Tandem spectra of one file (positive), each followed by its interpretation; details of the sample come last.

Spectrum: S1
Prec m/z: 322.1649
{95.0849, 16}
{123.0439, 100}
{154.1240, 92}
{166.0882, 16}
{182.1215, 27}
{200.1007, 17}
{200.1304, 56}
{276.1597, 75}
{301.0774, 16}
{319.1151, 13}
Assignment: Ion formula probably C17H24NO5+. Retention time: 3.2 min.

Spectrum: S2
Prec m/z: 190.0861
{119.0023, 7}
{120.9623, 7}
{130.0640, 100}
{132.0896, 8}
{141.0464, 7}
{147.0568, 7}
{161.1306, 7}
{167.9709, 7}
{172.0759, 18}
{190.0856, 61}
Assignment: Likely formula C11H11NO2 ([M+H]+, ion C11H12NO2+). Retention time: 3.4 min.

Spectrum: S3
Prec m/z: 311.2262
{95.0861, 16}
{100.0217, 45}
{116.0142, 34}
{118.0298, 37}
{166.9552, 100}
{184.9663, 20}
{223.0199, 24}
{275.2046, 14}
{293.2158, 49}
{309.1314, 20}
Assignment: Precursor loses H2O to 293.2158, 2 H2O to 275.2046. Fragments with one fitting formula: 95.0861 C7H11+. No confident formula. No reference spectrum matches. Retention time: 4.3 min.

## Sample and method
Organism or sample type: Homo sapiens
Acquired on: maXis
Preparation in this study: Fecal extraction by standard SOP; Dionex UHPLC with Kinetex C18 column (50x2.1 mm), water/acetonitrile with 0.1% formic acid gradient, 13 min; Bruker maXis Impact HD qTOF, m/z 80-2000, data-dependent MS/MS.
Sample: material: feces
Data set: Danone fermentation study
